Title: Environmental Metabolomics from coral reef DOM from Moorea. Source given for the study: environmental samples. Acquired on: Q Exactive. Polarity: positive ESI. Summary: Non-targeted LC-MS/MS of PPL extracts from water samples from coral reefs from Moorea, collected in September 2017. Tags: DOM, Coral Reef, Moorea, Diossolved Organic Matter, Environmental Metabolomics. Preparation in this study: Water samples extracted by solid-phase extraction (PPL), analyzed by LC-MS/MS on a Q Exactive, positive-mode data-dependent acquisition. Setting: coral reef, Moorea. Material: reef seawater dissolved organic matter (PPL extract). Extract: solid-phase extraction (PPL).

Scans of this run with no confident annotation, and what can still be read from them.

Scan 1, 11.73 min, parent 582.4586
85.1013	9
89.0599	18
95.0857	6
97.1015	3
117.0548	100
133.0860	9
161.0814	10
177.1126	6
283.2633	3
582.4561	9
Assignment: Likely CCCCCCCCCCCCCCCOCCOCCOCCOCCOCCOCCOCC(=O)OC or a close isomer (C30H60O9, [M+NH4]+). Class: Carboxylic acids and derivatives. (p = 0.71).
Annotated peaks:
- 85.1013: C6H13+
- 89.0599: C4H9O2+
- 95.0857: C7H11+
- 117.0548: C5H9O3+
- 161.0814: C7H13O4+
- 177.1126: C8H17O4+
- 582.4561: C30H64NO9+ precursor
Structure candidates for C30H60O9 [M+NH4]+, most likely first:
- CCCCCCCCCCCCCCCOCCOCCOCCOCCOCCOCCOCC(=O)OC: 0.71
- something else: 0.29

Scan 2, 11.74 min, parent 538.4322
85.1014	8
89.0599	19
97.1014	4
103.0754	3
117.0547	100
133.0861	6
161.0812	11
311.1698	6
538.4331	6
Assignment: Likely CCCCCCCCCCCCCCCOCCOCCOCCOCCOCCOCC(=O)OC or a close isomer (C28H56O8, [M+NH4]+). Class: Carboxylic acids and derivatives. (p = 0.71).
Annotated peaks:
- 85.1014: C6H13+
- 117.0547: C5H9O3+
- 161.0812: C7H13O4+
- 311.1698: C13H27O8+
- 538.4331: C28H60NO8+ precursor
Structure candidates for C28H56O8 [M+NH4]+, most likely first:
- CCCCCCCCCCCCCCCOCCOCCOCCOCCOCCOCC(=O)OC: 0.71
- something else: 0.29

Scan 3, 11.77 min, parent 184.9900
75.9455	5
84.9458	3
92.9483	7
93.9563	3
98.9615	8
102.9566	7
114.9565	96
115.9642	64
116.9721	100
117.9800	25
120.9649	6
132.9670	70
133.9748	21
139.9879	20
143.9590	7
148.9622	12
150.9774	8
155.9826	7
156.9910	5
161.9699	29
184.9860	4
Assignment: Reads as inorganic or metal-containing ion. (p = 0.80)

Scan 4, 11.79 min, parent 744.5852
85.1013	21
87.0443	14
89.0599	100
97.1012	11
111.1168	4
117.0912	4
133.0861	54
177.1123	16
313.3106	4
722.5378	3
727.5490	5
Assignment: Tentatively CCCCCCCCCCCCCCCCOCCOCCOCCOCCOCCOCCOCCOCCOCCOCCOCCO or a related isomer (C38H78O12, [M+NH4]+). Class: Organooxygen compounds. (p = 0.63).
Annotated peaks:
- 85.1013: C6H13+
- 87.0443: C4H7O2+
- 89.0599: C4H9O2+
- 97.1012: C7H13+
- 177.1123: C8H17O4+
- 313.3106: C20H41O2+
Structure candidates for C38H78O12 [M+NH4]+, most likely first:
- CCCCCCCCCCCCCCCCOCCOCCOCCOCCOCCOCCOCCOCCOCCOCCOCCO: 0.63
- something else: 0.37

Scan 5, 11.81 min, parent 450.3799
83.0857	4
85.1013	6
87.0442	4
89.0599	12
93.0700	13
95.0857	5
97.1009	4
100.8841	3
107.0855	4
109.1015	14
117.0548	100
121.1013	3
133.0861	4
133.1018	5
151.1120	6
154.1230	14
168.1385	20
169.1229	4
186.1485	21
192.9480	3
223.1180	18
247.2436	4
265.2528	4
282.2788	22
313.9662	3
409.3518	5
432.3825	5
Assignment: Ion formula probably C24H52NO6+. (p = 0.56).
Annotated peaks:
- 83.0857: C6H11+
- 85.1013: C6H13+
- 93.0700: C7H9+
- 95.0857: C7H11+
- 107.0855: C8H11+
- 109.1015: C8H13+
- 117.0548: C5H9O3+
- 151.1120: C10H15O+
- 154.1230: C9H16NO+
- 168.1385: C10H18NO+
- 169.1229: C10H17O2+
- 186.1485: C10H20NO2+
- 223.1180: C9H19O6+

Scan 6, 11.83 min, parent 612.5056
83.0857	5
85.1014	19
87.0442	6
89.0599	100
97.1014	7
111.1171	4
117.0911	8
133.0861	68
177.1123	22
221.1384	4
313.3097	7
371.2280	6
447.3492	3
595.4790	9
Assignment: Tentatively CCCCCCCCCCCCCCCCOCCOCCOCCOCCOCCOCCOCCOCCO or a related isomer (C32H66O9, [M+NH4]+). Class: Organooxygen compounds. (p = 0.54).
Annotated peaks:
- 83.0857: C6H11+
- 85.1014: C6H13+
- 87.0442: C4H7O2+
- 97.1014: C7H13+
- 111.1171: C8H15+
- 117.0911: C6H13O2+
- 313.3097: C20H41O2+
- 371.2280: C16H35O9+
- 595.4790: C32H67O9+
Structure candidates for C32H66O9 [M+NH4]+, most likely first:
- CCCCCCCCCCCCCCCCOCCOCCOCCOCCOCCOCCOCCOCCO: 0.54
- something else: 0.46

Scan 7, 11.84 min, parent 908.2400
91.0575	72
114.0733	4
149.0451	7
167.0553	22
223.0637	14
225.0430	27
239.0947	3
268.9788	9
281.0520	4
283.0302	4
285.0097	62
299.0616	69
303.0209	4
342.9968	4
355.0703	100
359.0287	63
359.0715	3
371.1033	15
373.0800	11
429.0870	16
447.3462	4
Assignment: Reads as siloxane background ion. (p = 0.95)

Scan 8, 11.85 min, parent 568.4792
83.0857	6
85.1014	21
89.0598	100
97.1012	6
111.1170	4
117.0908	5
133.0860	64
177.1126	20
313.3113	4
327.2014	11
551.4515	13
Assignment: Tentatively CCCCCCCCCCCCCCCCOCCOCCOCCOCCOCCOCCOCCO or a related isomer (C30H62O8, [M+NH4]+). Class: Organooxygen compounds. (p = 0.70).
Annotated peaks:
- 83.0857: C6H11+
- 85.1014: C6H13+
- 97.1012: C7H13+
- 111.1170: C8H15+
- 117.0908: C6H13O2+
- 327.2014: C14H31O8+
- 551.4515: C30H63O8+
Structure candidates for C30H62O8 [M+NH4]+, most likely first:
- CCCCCCCCCCCCCCCCOCCOCCOCCOCCOCCOCCOCCO: 0.70
- something else: 0.30
